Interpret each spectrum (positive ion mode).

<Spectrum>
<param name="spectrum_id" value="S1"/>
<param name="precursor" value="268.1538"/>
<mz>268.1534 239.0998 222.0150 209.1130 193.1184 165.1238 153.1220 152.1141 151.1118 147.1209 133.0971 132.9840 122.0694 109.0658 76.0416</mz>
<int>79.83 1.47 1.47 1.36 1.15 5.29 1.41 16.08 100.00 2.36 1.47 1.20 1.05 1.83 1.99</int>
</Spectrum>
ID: Best ion formula, uncertain: C14H22NO4+. A better scan would help confirm this. Eluted at 364 s.
Assigned peaks: 151.1118 C10H15O+ (loss of C4H7NO3); 268.1534 C14H22NO4+ (precursor)

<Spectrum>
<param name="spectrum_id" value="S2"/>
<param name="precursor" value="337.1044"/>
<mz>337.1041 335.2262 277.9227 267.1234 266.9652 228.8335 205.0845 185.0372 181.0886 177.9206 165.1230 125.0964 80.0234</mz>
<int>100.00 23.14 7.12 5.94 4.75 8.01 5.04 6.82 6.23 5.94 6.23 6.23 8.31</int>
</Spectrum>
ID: Unassigned. Eluted at 356 s.

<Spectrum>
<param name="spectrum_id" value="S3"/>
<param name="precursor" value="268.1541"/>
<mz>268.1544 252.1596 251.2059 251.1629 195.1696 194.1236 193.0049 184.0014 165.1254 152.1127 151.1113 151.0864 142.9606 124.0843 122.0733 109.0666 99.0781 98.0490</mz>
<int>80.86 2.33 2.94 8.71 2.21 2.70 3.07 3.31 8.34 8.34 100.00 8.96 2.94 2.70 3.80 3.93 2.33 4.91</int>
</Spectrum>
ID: Best ion formula, uncertain: C14H22NO4+. A better scan would help confirm this. Eluted at 366 s.
Assigned peaks: 151.1113 C10H15O+ (loss of C4H7NO3); 268.1544 C14H22NO4+ (precursor)

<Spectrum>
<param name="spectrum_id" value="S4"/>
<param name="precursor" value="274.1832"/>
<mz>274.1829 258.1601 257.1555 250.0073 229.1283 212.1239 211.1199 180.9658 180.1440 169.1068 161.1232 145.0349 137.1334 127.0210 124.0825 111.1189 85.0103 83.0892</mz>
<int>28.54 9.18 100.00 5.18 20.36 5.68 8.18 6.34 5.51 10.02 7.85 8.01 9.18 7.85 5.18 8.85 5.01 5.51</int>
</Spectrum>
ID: Best ion formula, uncertain: C14H28NO2S+. A better scan would help confirm this. Eluted at 354 s.
Assigned peaks: 85.0103 C4H5S+ (loss of C10H23NO2); 127.0210 C6H7OS+ (loss of C8H21NO); 137.1334 C10H17+ (loss of C4H11NO2S); 257.1555 C14H25O2S+ (loss of NH3); 274.1829 C14H28NO2S+ (precursor)

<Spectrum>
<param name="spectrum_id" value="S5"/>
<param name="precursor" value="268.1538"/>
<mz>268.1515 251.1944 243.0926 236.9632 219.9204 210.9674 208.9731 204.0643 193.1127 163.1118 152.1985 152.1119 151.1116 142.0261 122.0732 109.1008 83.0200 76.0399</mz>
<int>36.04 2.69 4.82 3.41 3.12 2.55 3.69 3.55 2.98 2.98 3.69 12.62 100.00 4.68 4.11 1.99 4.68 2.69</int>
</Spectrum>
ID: Best ion formula, uncertain: C14H22NO4+. A better scan would help confirm this. Eluted at 363 s.
Assigned peaks: 151.1116 C10H15O+ (loss of C4H7NO3)

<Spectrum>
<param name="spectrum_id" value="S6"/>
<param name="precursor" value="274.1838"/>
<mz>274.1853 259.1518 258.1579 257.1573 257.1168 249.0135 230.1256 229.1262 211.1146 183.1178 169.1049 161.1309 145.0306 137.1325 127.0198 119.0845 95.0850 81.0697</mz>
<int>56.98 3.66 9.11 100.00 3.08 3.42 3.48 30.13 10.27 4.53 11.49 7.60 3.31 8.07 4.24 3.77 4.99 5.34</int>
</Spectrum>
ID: Best ion formula, uncertain: C14H28NO2S+. Eluted at 352 s.
Assigned peaks: 81.0697 C6H9+ (loss of C8H19NO2S); 95.0850 C7H11+ (loss of C7H17NO2S); 137.1325 C10H17+ (loss of C4H11NO2S); 169.1049 C10H17S+ (loss of C4H11NO2); 211.1146 C12H19OS+ (loss of C2H9NO); 229.1262 C12H21O2S+ (loss of C2H7N); 257.1573 C14H25O2S+ (loss of NH3); 274.1853 C14H28NO2S+ (precursor)

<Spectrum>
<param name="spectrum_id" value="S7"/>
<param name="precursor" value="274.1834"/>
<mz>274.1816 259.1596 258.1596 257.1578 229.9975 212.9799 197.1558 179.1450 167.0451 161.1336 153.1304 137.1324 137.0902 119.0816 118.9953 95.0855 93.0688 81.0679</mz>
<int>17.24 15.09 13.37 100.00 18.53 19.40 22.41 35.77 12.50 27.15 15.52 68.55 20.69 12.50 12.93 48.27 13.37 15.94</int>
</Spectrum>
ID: Best ion formula, uncertain: C14H28NO2S+. Eluted at 358 s.
Assigned peaks: 93.0688 C7H9+ (loss of C7H19NO2S); 95.0855 C7H11+ (loss of C7H17NO2S); 137.1324 C10H17+ (loss of C4H11NO2S); 161.1336 C12H17+ (loss of C2H11NO2S); 179.1450 C12H19O+ (loss of C2H9NOS); 257.1578 C14H25O2S+ (loss of NH3); 274.1816 C14H28NO2S+ (precursor)

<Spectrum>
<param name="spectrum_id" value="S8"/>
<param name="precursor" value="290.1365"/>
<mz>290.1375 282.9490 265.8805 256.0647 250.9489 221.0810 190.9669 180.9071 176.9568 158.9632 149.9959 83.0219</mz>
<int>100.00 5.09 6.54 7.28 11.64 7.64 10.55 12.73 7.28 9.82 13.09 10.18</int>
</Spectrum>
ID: Best ion formula, uncertain: C14H21NNaO4+. Another ion of the same compound would help confirm this. Eluted at 365 s.

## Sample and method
Organism: Mus musculus
MS platform: Bruker impact HD (Q-TOF)
Preparation in this study: Untargeted LC-MS/MS on a Bruker impact HD Q-TOF of extracts from maternal and fetal tissues, serum, urine, feces and cecal content.
Sample: time: embryonic day 17.5; material: urine
Data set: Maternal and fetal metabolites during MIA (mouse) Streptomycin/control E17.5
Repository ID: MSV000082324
